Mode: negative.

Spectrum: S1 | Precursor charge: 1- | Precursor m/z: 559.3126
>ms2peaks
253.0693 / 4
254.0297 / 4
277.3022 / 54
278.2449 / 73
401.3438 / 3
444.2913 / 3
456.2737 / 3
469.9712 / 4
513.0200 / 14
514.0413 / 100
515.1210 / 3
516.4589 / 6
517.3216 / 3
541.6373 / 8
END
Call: Best ion formula, uncertain: C28H47O11-. A better scan would help confirm this. Much of the strong signal is not assigned to this ion. RT 81.4 min. CE 35.

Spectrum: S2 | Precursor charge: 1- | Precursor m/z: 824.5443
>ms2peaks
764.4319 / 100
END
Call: Best ion formula, uncertain: C45H79NO10P-. Much of the strong signal is not assigned to this ion. RT 81.5 min. CE 35.

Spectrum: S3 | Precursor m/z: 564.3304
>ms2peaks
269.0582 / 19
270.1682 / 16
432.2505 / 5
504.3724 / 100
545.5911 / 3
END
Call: Best ion formula, uncertain: C27H51NO9P-. A better scan would help confirm this. Much of the strong signal is not assigned to this ion. The spectrum may be mixed. RT 81.5 min. CE 35.

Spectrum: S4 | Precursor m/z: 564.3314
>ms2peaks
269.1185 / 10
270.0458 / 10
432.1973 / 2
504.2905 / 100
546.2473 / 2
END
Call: Best ion formula, uncertain: C27H51NO9P-. A better scan would help confirm this. RT 81.5 min. CE 35.

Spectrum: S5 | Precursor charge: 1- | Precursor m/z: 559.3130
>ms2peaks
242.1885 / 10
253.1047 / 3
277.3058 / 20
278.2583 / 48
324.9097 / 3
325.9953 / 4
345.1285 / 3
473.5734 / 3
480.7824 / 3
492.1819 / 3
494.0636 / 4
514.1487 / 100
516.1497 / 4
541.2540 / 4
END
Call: Best ion formula, uncertain: C28H47O11-. A better scan would help confirm this. Much of the strong signal is not assigned to this ion. RT 81.5 min. CE 35.

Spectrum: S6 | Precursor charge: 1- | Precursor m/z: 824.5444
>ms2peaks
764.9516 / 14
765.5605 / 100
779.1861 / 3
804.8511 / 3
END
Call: Best ion formula, uncertain: C45H79NO10P-. Much of the strong signal is not assigned to this ion. RT 81.6 min. CE 35.

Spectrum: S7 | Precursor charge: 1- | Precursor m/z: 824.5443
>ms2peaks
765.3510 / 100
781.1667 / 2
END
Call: Best ion formula, uncertain: C45H79NO10P-. Much of the strong signal is not assigned to this ion. RT 81.6 min. CE 35.

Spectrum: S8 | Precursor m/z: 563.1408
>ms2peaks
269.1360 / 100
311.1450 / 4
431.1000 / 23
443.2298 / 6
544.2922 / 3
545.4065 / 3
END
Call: Best ion formula, uncertain: C26H27O14-. A better scan would help confirm this. RT 81.6 min. CE 35.

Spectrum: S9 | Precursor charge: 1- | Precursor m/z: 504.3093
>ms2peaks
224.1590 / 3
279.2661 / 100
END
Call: Best ion formula, uncertain: C25H47NO7P-. Another ion of the same compound would help confirm this. RT 81.6 min. CE 35.

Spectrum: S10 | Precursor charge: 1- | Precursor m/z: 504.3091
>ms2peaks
224.0926 / 3
279.2705 / 100 = C19H35O-
END
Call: Best ion formula, uncertain: C25H47NO7P-. Another ion of the same compound would help confirm this. RT 81.7 min. CE 35.

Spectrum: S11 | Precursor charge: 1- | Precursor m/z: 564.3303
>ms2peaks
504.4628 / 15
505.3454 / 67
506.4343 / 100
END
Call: Best ion formula, uncertain: C27H51NO9P-. A better scan would help confirm this. Much of the strong signal is not assigned to this ion. RT 81.7 min. CE 35.

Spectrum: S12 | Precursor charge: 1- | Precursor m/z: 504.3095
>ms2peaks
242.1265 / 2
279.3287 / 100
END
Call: Best ion formula, uncertain: C25H47NO7P-. Another ion of the same compound would help confirm this. RT 81.7 min. CE 35.

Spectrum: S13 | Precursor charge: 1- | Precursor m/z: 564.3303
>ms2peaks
504.3163 / 11
505.5053 / 70
506.3232 / 100 = C25H49NO7P- (loss of C2H2O2)
END
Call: Best ion formula, uncertain: C27H51NO9P-. RT 81.8 min. CE 35.

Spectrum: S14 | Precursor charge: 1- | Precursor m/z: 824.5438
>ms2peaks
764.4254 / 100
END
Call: Best ion formula, uncertain: C45H79NO10P-. Much of the strong signal is not assigned to this ion. RT 82.0 min. CE 35.

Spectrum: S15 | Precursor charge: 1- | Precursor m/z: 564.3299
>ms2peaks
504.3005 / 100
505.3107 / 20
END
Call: Ion formula C27H51NO9P-; adduct and structure open. A better scan would help confirm this. Much of the strong signal is not assigned to this ion. RT 82.2 min. CE 35.

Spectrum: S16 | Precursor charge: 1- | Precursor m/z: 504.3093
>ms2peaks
224.1298 / 2
242.1447 / 2
279.2700 / 100 = C19H35O-
END
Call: Best ion formula, uncertain: C25H47NO7P-. Another ion of the same compound would help confirm this. RT 82.2 min. CE 35.

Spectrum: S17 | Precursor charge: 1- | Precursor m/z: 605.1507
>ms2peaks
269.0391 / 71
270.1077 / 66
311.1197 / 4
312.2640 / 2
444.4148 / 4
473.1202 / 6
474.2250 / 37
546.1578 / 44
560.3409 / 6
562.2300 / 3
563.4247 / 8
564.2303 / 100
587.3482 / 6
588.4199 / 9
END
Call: Best ion formula, uncertain: C28H29O15-. Much of the strong signal is not assigned to this ion. RT 82.4 min. CE 35.

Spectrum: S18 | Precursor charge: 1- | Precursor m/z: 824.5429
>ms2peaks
489.1555 / 3
593.1474 / 2
737.1133 / 3
738.1369 / 3
749.3648 / 3
764.9113 / 32
765.5414 / 100 = C44H78O8P- (loss of CHNO2)
767.2735 / 3
771.1292 / 2
778.3344 / 3
779.4182 / 3
781.4468 / 4
793.1125 / 3
804.9418 / 6
END
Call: Best ion formula, uncertain: C45H79NO10P-. RT 82.4 min. CE 35.

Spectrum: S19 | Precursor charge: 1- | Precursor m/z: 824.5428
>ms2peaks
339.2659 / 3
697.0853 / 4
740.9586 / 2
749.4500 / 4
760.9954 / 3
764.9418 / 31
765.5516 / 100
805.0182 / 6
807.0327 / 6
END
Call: Best ion formula, uncertain: C45H79NO10P-. A better scan would help confirm this. RT 82.5 min. CE 35.

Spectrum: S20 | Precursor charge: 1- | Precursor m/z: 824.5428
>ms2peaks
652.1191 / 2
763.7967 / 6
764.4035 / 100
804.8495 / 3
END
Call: Best ion formula, uncertain: C45H79NO10P-. A better scan would help confirm this. Much of the strong signal is not assigned to this ion. RT 82.5 min. CE 35.

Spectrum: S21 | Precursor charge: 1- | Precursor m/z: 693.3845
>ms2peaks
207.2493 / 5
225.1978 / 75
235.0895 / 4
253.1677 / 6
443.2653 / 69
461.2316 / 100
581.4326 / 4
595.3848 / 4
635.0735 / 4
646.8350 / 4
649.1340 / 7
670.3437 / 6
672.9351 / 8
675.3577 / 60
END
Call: Best ion formula, uncertain: C37H57O12-. A better scan would help confirm this. Much of the strong signal is not assigned to this ion. RT 82.6 min. CE 35.

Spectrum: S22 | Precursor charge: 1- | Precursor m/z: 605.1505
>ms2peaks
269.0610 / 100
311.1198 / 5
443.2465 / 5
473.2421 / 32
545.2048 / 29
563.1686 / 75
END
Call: Best ion formula, uncertain: C28H29O15-. A better scan would help confirm this. Much of the strong signal is not assigned to this ion. RT 82.6 min. CE 35.

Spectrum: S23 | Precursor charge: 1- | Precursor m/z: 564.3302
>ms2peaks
269.0817 / 9 = C16H13O4-
270.1212 / 10
432.2681 / 3
504.3102 / 100 = C25H47NO7P- (loss of C2H4O2)
END
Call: Best ion formula, uncertain: C27H51NO9P-. RT 82.6 min. CE 35.

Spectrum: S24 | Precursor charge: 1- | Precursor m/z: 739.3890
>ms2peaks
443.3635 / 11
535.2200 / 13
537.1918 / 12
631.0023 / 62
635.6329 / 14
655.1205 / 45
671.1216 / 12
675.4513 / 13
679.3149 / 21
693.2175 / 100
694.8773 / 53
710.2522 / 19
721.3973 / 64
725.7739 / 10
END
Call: Best ion formula, uncertain: C38H59O14-. Another ion of the same compound would help confirm this. Much of the strong signal is not assigned to this ion. RT 82.8 min. CE 35.

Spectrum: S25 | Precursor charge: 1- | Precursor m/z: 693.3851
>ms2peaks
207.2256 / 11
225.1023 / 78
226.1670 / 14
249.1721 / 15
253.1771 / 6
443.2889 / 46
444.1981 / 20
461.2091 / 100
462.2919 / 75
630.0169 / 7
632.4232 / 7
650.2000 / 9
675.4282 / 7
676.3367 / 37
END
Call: Best ion formula, uncertain: C37H57O12-. A better scan would help confirm this. Much of the strong signal is not assigned to this ion. RT 82.8 min. CE 35.

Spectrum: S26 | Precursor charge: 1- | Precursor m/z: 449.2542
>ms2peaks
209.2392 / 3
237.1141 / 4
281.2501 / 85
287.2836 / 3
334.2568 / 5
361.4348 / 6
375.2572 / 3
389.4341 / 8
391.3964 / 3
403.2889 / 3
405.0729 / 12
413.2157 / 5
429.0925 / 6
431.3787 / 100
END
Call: Best ion formula, uncertain: C25H37O7-. Much of the strong signal is not assigned to this ion. RT 82.9 min. CE 35.

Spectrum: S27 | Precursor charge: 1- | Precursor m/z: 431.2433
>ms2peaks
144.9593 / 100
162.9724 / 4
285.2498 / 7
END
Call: Best ion formula, uncertain: C25H35O6-. A better scan would help confirm this. Much of the strong signal is not assigned to this ion. RT 83.1 min. CE 35.

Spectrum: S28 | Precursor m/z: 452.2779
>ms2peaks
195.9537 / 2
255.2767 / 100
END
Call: Best ion formula, uncertain: C21H43NO7P-. A better scan would help confirm this. RT 83.2 min. CE 35.

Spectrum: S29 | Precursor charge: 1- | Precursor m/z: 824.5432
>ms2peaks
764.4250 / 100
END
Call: Best ion formula, uncertain: C45H79NO10P-. Much of the strong signal is not assigned to this ion. RT 83.2 min. CE 35.

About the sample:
Listed for the study as a whole: Petroselinum crispum, blank sample
Instrument: LTQ-FT (Thermo Fisher Scientific)
Sample metadata: cultivar: Paramount; treatment: greenhouse grown; organism: Petroselinum crispum; tissue: shoot
Dataset: LC-MS analysis of parsley
Accession: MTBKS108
